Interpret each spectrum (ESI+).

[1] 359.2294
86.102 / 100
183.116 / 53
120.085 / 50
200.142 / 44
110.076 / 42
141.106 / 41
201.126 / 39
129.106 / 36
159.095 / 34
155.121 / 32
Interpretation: Best ion formula, uncertain: C16H31N4O5+. This scan alone may not settle the call. Some main peaks are unassigned, so the spectrum may be mixed. Eluted at 3.3 min.

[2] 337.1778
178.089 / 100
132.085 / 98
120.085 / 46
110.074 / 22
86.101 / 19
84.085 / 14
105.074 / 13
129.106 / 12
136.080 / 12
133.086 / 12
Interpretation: Not annotated. Eluted at 3.3 min.

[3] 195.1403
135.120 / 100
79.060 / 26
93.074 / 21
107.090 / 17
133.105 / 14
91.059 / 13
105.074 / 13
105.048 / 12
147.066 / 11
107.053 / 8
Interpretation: Best ion formula, uncertain: C12H19O2+. This ion alone may not settle the call. Some main peaks are unassigned, so the spectrum may be mixed. Eluted at 3.3 min.

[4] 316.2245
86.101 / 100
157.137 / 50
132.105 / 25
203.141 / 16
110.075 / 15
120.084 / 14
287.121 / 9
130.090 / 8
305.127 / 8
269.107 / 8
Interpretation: Best ion formula, uncertain: C15H30N3O4+. Some main peaks are unassigned, so the spectrum may be mixed. Eluted at 3.4 min.

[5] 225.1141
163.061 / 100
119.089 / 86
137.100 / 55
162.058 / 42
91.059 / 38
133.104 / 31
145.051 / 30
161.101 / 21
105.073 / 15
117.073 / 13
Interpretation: Best ion formula, uncertain: C12H17O4+. This scan alone may not settle the call. Some main peaks are unassigned, so the spectrum may be mixed. Eluted at 3.4 min.

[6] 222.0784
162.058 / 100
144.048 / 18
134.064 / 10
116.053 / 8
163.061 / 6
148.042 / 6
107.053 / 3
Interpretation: C8H16NO4S+; most likely C8H15NO4S as [M+H]+. No structure assigned. Eluted at 3.4 min.
Peak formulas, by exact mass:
  m/z 116.053 C5H10NS+ loss of C3H6O4
  m/z 134.064 C5H12NOS+ loss of C3H4O3
  m/z 144.048 C6H10NOS+ loss of C2H6O3
  m/z 162.058 C6H12NO2S+ loss of C2H4O2

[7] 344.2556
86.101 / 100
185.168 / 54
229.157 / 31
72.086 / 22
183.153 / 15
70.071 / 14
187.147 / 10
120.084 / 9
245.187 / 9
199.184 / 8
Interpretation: C17H34N3O4+; most likely C17H33N3O4 as [M+H]+. No structure assigned. Some main peaks are unassigned, so the spectrum may be mixed. Eluted at 3.4 min.

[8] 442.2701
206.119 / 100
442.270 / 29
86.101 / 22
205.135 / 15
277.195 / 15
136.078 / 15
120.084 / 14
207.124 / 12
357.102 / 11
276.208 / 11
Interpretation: C25H36N3O4+; most likely C25H35N3O4 as [M+H]+. No structure assigned. Eluted at 3.4 min.
Peak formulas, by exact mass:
  m/z 136.078 C8H10NO+
  m/z 205.135 C12H17N2O+
  m/z 206.119 C12H16NO2+
  m/z 276.208 C16H26N3O+ loss of C9H10O3
  m/z 277.195 C16H25N2O2+ loss of C9H11NO2
  m/z 442.270 C25H36N3O4+ precursor
Candidates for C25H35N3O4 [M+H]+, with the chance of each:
  NCCCCN(CCCNC(=O)CCc1ccc(O)cc1)C(=O)CCc1ccc(O)cc1 (in silico): 0.13
  O=C(CCc1ccc(O)cc1)NCCCCNCCCNC(=O)CCc1ccc(O)cc1 (in silico): 0.05
  something else: 0.82

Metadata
Species: Mus musculus
Instrument: impact
Preparation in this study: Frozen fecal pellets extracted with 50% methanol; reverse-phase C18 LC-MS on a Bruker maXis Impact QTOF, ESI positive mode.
This injection: infection phase: post; material: feces; latitude and longitude as deposited: 32.84 N, 117.26 W; health: Chagas disease (infected); extract: 50% methanol; method: LC-MS C18 positive ESI, maXis Impact; time: day 64 post-infection; treatment: Trypanosoma cruzi infection (CL+Luc)
